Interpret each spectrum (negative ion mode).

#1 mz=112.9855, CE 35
(68.995, 999)[CF3- (CO2 lost)] (84.990, 42)[CF3O- (CO lost)]
Assignment: C2F3O2-; most likely C2HF3O2 as [M-H]-. No structure assigned. This scan alone may not settle the call. Estimated probability 0.93. RT = 8.4 min.
Ranked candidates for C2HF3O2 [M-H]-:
0.44 Trifluoroacetic acid, O=C(O)C(F)(F)F
0.24 2,2-difluoro-2-hydroxyacetyl fluoride, O=C(F)C(O)(F)F
0.32 not listed

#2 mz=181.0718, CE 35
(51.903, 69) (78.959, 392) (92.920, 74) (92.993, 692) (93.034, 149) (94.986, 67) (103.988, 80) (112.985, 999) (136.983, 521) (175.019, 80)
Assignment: Best ion formula, uncertain: C6H13O6-. Much of the strong signal is not assigned to this ion. RT = 8.4 min

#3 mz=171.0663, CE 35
(61.926, 66) (70.056, 64) (72.069, 69) (79.957, 999) (95.091, 81) (96.993, 83)[C4HO3- (C4H10O lost)] (107.050, 246)[C7H7O- (CH2O2 + H2O lost)] (119.091, 64) (126.881, 91) (127.076, 837)[C7H11O2- (CO2 lost)] (138.142, 68) (152.146, 81) (165.167, 61) (171.065, 81)[C8H11O4- (precursor)]
Assignment: C8H11O4-; most likely C8H12O4 as [M-H]-. No structure assigned. This scan alone may not settle the call. Estimated probability 0.90. RT = 8.4 min.
Ranked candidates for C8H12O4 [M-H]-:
0.27 1,4-Cyclohexanedicarboxylic acid, O=C(O)C1CCC(C(=O)O)CC1
0.73 not listed

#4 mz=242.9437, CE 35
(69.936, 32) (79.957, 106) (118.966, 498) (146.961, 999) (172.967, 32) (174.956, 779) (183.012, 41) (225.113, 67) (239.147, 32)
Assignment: Reads as inorganic or metal-containing ion. This scan alone may not settle the call. Estimated probability 0.78. RT = 8.4 min

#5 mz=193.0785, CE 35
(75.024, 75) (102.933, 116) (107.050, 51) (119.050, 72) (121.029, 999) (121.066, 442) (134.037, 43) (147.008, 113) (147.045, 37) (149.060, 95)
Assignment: No confident formula. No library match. The spectrum may be mixed. RT = 8.4 min

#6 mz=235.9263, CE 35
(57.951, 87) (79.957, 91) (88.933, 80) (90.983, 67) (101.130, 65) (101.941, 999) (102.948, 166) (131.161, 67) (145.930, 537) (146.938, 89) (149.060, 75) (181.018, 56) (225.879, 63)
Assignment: Reads as inorganic or metal-containing ion. Estimated probability 0.80. RT = 8.4 min

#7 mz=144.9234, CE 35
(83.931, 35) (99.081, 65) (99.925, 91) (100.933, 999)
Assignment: Reads as inorganic or metal-containing ion. Estimated probability 0.80. RT = 8.4 min

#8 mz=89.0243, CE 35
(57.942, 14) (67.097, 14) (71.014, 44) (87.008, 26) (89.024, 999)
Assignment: C3H5O3-; most likely C3H6O3 as [M-H]-. No structure assigned. RT = 8.4 min

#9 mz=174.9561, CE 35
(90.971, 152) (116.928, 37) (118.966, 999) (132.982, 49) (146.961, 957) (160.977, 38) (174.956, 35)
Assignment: Probably not a sample metabolite as such: calcium adduct ion, CaC3H3O6-. Estimated probability 0.89. RT = 8.4 min

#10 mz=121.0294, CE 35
(67.057, 44) (75.008, 58) (92.026, 300)[C6H4O-•] (114.938, 44) (121.029, 999)[C7H5O2- (precursor)]
Assignment: C7H5O2-; most likely C7H6O2 as [M-H]-. No structure assigned. Estimated probability 0.78. RT = 8.4 min.
Ranked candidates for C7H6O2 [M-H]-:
0.36 4-hydroxybenzaldehyde, O=Cc1ccc(O)cc1
0.09 2-Hydroxybenzaldehyde, O=Cc1ccccc1O
0.03 3-Hydroxybenzaldehyde, O=Cc1cccc(O)c1
0.52 not listed

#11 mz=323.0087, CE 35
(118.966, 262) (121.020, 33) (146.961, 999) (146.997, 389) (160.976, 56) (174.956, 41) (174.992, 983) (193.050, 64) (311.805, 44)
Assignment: Reads as inorganic or metal-containing ion. This scan alone may not settle the call. Estimated probability 0.78. RT = 8.4 min

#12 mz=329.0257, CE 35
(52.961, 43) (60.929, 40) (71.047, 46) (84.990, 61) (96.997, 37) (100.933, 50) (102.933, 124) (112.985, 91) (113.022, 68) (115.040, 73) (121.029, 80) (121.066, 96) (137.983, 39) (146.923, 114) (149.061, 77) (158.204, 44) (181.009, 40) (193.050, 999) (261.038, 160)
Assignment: Formula candidates: C11H9N2O10-, score 0.32. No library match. RT = 8.4 min

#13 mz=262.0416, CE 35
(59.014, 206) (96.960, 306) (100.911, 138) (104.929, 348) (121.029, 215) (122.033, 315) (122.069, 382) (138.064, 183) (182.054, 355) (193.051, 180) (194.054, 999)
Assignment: Reads as inorganic or metal-containing ion. This scan alone may not settle the call. Estimated probability 0.78. RT = 8.4 min

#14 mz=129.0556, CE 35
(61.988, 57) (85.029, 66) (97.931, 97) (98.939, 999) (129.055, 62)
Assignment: Best ion formula, uncertain: C6H9O3-. This scan alone may not settle the call. Much of the strong signal is not assigned to this ion. RT = 8.4 min

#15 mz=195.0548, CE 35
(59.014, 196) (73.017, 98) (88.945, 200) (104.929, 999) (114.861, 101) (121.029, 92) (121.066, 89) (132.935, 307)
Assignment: No confident formula. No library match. The spectrum may be mixed. RT = 8.4 min

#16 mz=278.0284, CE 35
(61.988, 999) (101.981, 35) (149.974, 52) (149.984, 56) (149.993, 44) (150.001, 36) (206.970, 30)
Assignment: Formula candidates: C5H13NO10P-, score 0.56. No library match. RT = 8.4 min

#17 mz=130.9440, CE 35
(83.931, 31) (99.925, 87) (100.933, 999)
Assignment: Reads as inorganic or metal-containing ion. Estimated probability 0.80. RT = 8.4 min

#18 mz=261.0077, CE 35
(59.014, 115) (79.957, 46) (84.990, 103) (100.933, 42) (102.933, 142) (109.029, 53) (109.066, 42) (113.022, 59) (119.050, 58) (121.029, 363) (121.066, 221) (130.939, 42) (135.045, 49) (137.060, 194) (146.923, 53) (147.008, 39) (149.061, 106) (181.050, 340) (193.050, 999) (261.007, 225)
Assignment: Composition C9H9O7S-; not identified further. This scan alone may not settle the call. The spectrum may be mixed. RT = 8.4 min

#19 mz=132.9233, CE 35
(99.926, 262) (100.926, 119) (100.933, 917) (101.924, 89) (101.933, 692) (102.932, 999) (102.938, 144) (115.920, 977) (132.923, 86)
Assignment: Reads as inorganic or metal-containing ion. Estimated probability 0.80. RT = 8.4 min

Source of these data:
Species: Homo sapiens
Mass spectrometer: Thermo Fusion Tribrid Orbitrap
This injection: treatment: before FMT-AID; material: colon biopsy; clinical group: ulcerative colitis; factor: Pre-FMT; sample source: Biopsy; chromatography: Reversed phase; ACQUITY UPLC CSH C18 (100 x 1 mm, 1.7 um)
Dataset: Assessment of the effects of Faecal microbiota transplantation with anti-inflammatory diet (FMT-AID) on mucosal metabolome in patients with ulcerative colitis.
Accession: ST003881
